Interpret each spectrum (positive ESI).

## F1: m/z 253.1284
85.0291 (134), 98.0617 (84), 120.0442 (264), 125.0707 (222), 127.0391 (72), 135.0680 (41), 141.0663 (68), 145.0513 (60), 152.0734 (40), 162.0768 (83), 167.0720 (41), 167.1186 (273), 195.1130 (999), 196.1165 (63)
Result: Ion formula C10H21O7+; adduct and structure open. A better scan would help confirm this. Some main peaks are unassigned, so the spectrum may be mixed. RT 0.4 min.

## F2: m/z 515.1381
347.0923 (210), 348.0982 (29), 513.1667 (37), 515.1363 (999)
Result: Best ion formula, uncertain: C20H28NaO14+. A better scan would help confirm this. RT 0.6 min.

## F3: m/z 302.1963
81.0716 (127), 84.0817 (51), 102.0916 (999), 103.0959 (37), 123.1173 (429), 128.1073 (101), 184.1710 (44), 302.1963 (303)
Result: Tentatively CC1(C)CC(OC(=O)CCC(=O)O)CC(C)(C)N1CCO (C15H27NO5, [M+H]+). (p = 0.66). RT 0.7 min.
Peaks: m/z 302.1963 precursor | m/z 184.1710 C11H22NO+ | m/z 128.1073 C7H14NO+ | m/z 123.1173 C9H15+ | m/z 102.0916 C5H12NO+ | m/z 84.0817 C5H10N+
Candidates for C15H27NO5 [M+H]+, with the chance of each: CC1(C)CC(OC(=O)CCC(=O)O)CC(C)(C)N1CCO (66%) | CC1(C)CC(O)CC(C)(C)N1CCOC(=O)CCC(=O)O (5%) | CCON1C(C)(C)CC(OC(=O)CCC(=O)O)CC1(C)C (4%) | CC(O)N1C(C)(C)CC(OC(=O)CCC(=O)O)CC1(C)C (3%) | something else (22%)

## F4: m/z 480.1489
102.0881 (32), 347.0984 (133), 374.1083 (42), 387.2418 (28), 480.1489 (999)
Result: Ion formula C20H27NNaO11+; adduct and structure open. A better scan would help confirm this. (p = 0.97). RT 2.2 min.
Peaks: m/z 480.1489 precursor | m/z 374.1083 C15H20NO10+ | m/z 347.0984 C14H19O10+
Candidates for C20H27NO11 [M+Na]+, with the chance of each: amygdalin, N#CC(OC1OC(COC2OC(CO)C(O)C(O)C2O)C(O)C(O)C1O)c1ccccc1 (17%) | something else (83%)

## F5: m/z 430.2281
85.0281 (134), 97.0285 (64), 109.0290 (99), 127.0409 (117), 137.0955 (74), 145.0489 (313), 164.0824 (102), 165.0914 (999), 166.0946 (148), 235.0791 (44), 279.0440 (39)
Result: Likely formula C17H32O11 ([M+NH4]+, ion C17H36NO11+). A better scan would help confirm this. (p = 0.92). RT 2.8 min.
Peaks: m/z 165.0914 C10H13O2+ | m/z 145.0489 C6H9O4+ | m/z 137.0955 C9H13O+ | m/z 109.0290 C6H5O2+ | m/z 97.0285 C5H5O2+ | m/z 85.0281 C4H5O2+
Candidates for C17H32O11 [M+NH4]+, with the chance of each: CCCC(C)OC1OC(COC2OC(CO)C(O)C(O)C2O)C(O)C(O)C1O (5%) | CCCCCOC1OC(CO)C(OC2OC(CO)C(O)C(O)C2O)C(O)C1O (5%) | something else (90%)

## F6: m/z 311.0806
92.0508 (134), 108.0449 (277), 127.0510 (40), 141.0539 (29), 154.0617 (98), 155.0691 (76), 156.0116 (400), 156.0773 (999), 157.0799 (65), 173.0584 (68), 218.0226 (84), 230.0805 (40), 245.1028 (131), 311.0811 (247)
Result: [M+H]+ of C12H14N4O4S, probably Sulfadimethoxine, COc1cc(NS(=O)(=O)c2ccc(N)cc2)nc(OC)n1. Class: Benzene and substituted derivatives. (p = 0.79). RT 4.3 min.
Peaks: m/z 311.0811 precursor | m/z 218.0226 C6H8N3O4S+ (piece *S(=O)(=O)Nc1cc(OC)nc(OC)n1) | m/z 156.0773 C6H10N3O2+ (piece *Nc1cc(OC)nc(OC)n1) | m/z 156.0116 C6H6NO2S+ (piece *S(=O)(=O)c1ccc(N)cc1) | m/z 154.0617 C6H8N3O2+ (piece *Nc1cc(OC)nc(OC)n1) | m/z 127.0510 C5H7N2O2+ | m/z 108.0449 C6H6NO+
Candidates for C12H14N4O4S [M+H]+, with the chance of each: Sulfadimethoxine, COc1cc(NS(=O)(=O)c2ccc(N)cc2)nc(OC)n1 (79%) | sulphamoprine, COc1cc(OC)nc(NS(=O)(=O)c2ccc(N)cc2)n1 (9%) | Sulfadoxine, COc1ncnc(NS(=O)(=O)c2ccc(N)cc2)c1OC (5%) | something else (7%)

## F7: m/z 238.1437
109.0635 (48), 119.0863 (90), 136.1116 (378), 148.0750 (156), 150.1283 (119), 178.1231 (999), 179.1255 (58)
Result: Likely formula C13H19NO3 ([M+H]+, ion C13H20NO3+). (p = 0.85). RT 5.4 min.
Peaks: m/z 178.1231 C11H16NO+ (loss of C2H4O2) | m/z 150.1283 C10H16N+ (loss of C3H4O3) | m/z 136.1116 C9H14N+ | m/z 119.0863 C9H11+

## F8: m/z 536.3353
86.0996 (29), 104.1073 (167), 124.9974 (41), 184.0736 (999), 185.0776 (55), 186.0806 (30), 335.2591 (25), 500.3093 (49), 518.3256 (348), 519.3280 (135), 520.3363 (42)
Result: Likely formula C26H50NO8P ([M+H]+, ion C26H51NO8P+). (p = 0.81). RT 5.8 min.
Peaks: m/z 518.3256 C26H49NO7P+ (loss of H2O) | m/z 184.0736 C5H15NO4P+ | m/z 104.1073 C5H14NO+

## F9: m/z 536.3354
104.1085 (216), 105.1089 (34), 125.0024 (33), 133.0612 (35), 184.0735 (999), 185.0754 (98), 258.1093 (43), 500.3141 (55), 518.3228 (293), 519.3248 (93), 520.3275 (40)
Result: Probably PC 18:1, C26H50NO8P, as [M+H]+. A better scan would help confirm this. (p = 0.78). RT 5.8 min.
Peaks: m/z 500.3141 C26H47NO6P+ (loss of 2 H2O) | m/z 184.0735 C5H15NO4P+

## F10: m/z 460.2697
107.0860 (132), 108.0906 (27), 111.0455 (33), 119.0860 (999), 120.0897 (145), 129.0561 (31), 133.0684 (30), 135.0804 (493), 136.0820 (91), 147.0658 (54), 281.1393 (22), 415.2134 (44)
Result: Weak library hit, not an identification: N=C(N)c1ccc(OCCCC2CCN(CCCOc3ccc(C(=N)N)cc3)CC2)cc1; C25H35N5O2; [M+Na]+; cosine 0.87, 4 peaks. Formula candidates: C26H38NO6+ 0.70. Under C26H38NO6+: fragment formulas: 415.2134 C24H31O6+, 147.0658 C6H11O4+, 135.0804 C9H11O+, 119.0860 C9H11+, 107.0860 C8H11+. RT 6.3 min.

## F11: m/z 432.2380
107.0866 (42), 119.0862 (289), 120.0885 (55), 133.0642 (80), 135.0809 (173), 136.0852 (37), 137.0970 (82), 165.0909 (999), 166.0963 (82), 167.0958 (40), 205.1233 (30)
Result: Likely formula C24H30O6 ([M+NH4]+, ion C24H34NO6+). (p = 0.70). RT 6.4 min.
Peaks: m/z 165.0909 C10H13O2+ | m/z 137.0970 C9H13O+ | m/z 135.0809 C9H11O+ | m/z 133.0642 C9H9O+ | m/z 119.0862 C9H11+ | m/z 107.0866 C8H11+

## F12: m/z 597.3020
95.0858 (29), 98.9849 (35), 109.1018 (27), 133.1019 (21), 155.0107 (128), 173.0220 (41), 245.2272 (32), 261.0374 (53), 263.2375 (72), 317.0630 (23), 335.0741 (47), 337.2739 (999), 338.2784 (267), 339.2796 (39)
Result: A weak lead: LPI 18:2, C27H49O12P, [M+H]+. (p = 0.67). RT 6.6 min.
Peaks: m/z 337.2739 C21H37O3+ | m/z 335.0741 C9H20O11P+ | m/z 261.0374 C6H14O9P+ | m/z 173.0220 C3H10O6P+ | m/z 155.0107 C3H8O5P+

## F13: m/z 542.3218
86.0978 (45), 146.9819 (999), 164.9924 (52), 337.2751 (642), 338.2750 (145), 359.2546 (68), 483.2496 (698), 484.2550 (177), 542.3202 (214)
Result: Likely formula C26H50NO7P ([M+Na]+, ion C26H50NNaO7P+). (p = 1.00). RT 6.7 min.
Peaks: m/z 542.3202 precursor | m/z 483.2496 C23H41NaO7P+ (loss of C3H9N) | m/z 337.2751 C21H37O3+ | m/z 164.9924 C2H7NaO5P+ | m/z 146.9819 C2H5NaO4P+

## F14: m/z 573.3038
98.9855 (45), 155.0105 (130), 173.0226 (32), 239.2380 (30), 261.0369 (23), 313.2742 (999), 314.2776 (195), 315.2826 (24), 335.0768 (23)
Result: Probably LPI 16:0, C25H49O12P, as [M+H]+. (p = 0.90). RT 6.8 min.
Peaks: m/z 313.2742 C19H37O3+ | m/z 155.0105 C3H8O5P+

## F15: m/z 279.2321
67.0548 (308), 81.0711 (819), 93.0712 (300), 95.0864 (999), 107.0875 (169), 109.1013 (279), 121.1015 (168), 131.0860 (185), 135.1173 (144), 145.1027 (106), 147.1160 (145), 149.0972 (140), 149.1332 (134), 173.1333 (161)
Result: Ion formula C18H31O2+; adduct and structure open. A better scan would help confirm this. (p = 0.98). RT 7.1 min.
Peaks: m/z 149.1332 C11H17+ | m/z 149.0972 C10H13O+ | m/z 135.1173 C10H15+ | m/z 131.0860 C10H11+ | m/z 121.1015 C9H13+ | m/z 109.1013 C8H13+ | m/z 95.0864 C7H11+ | m/z 67.0548 C5H7+

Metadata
Source given for the study: food metagenome
Acquired on: maXis
Study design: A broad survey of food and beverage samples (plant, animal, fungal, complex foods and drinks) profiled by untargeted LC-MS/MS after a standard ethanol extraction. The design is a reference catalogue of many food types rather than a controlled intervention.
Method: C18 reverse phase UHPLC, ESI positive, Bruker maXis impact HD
Material: beverage
Extract: ethanol-water (9:1)
Setting: liquid
Food category: beverage_nonalcoholic
Study: GFOP - Food - Beverage - Data set 1
